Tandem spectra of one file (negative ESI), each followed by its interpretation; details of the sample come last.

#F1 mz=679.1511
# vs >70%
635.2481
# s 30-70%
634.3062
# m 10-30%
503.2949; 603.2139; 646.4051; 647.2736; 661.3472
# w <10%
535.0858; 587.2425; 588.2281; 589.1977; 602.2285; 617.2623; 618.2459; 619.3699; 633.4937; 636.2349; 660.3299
Best ion formula, uncertain: C30H31O18-. Much of the strong signal is not assigned to this ion. Observed at 3123 s. Collision energy 35.

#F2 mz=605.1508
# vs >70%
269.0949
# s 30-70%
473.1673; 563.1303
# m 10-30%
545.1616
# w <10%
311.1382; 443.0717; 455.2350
Best ion formula, uncertain: C28H29O15-. This scan alone may not settle the call. Observed at 3143 s. Collision energy 35.

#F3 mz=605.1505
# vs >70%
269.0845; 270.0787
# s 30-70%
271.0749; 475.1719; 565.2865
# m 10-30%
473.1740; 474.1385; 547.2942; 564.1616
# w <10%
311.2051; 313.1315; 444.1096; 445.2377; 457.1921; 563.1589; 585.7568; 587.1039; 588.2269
Best ion formula, uncertain: C28H29O15-. This scan alone may not settle the call. Much of the strong signal is not assigned to this ion. Observed at 3137 s. Collision energy 35.

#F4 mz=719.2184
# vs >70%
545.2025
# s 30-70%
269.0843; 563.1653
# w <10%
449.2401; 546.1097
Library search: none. Candidate ion formulas, none certain: C26H45N2O17P2-, score 0.11. Observed at 3143 s. Collision energy 35.

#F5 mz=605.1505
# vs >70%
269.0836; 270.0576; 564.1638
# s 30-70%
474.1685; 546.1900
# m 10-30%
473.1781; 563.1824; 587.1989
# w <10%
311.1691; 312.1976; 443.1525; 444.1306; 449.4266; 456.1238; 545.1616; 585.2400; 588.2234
Best ion formula, uncertain: C28H29O15-. This scan alone may not settle the call. Observed at 3120 s. Collision energy 35.

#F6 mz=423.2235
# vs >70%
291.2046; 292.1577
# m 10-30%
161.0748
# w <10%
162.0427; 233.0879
Composition C19H35O10-; not identified further. This scan alone may not settle the call. Much of the strong signal is not assigned to this ion. Observed at 3142 s. Collision energy 35.

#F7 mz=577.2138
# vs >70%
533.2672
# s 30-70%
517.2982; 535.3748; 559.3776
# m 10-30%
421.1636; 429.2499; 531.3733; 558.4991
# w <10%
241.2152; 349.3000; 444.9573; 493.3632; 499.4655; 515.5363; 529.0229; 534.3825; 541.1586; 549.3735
Best ion formula, uncertain: C25H37O15-. Much of the strong signal is not assigned to this ion. Observed at 3139 s. Collision energy 35.

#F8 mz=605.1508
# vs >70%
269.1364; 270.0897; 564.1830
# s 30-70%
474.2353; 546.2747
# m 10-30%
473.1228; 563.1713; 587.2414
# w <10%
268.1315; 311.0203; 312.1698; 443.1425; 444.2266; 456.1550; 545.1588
Best ion formula, uncertain: C28H29O15-. This scan alone may not settle the call. Much of the strong signal is not assigned to this ion. Observed at 3122 s. Collision energy 35.

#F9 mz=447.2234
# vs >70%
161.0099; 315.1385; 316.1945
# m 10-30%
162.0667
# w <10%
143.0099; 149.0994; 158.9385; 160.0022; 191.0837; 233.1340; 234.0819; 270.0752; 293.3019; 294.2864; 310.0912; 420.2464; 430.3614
Best ion formula, uncertain: C21H35O10-. Another ion of the same compound would help confirm this. Much of the strong signal is not assigned to this ion. Observed at 3118 s. Collision energy 35.

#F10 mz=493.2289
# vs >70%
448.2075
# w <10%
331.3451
Best ion formula, uncertain: C22H37O12-. This scan alone may not settle the call. Much of the strong signal is not assigned to this ion. Observed at 3117 s. Collision energy 35.

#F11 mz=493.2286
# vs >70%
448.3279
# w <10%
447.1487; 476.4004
Best ion formula, uncertain: C22H37O12-. This scan alone may not settle the call. Much of the strong signal is not assigned to this ion. Observed at 3120 s. Collision energy 35.

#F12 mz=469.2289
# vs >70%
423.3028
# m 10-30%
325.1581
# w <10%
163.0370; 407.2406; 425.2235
Composition C20H37O12-; not identified further. Another ion of the same compound would help confirm this. Much of the strong signal is not assigned to this ion. Observed at 3139 s. Collision energy 35.

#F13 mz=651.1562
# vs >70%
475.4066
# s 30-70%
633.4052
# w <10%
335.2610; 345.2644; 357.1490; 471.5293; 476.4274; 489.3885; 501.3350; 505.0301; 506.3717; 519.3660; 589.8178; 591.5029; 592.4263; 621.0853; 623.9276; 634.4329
Best ion formula, uncertain: C29H31O17-. This scan alone may not settle the call. Much of the strong signal is not assigned to this ion. Observed at 3138 s. Collision energy 35.

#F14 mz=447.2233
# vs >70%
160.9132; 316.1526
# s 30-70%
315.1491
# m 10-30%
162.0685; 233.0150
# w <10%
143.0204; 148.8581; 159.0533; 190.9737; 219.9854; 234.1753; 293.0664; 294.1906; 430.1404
Best ion formula, uncertain: C21H35O10-. Another ion of the same compound would help confirm this. Much of the strong signal is not assigned to this ion. Observed at 3119 s. Collision energy 35.

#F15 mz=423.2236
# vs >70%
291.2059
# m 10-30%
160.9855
Composition C19H35O10-; not identified further. This scan alone may not settle the call. Much of the strong signal is not assigned to this ion. Observed at 3136 s. Collision energy 35.

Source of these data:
Listed for the study as a whole: Petroselinum crispum, blank sample
Mass spectrometer: LTQ-FT (Thermo Fisher Scientific)
This injection: organism: Petroselinum crispum; treatment: greenhouse grown, 15N labeled; tissue: shoot; cultivar: Paramount
Title: LC-MS analysis of parsley
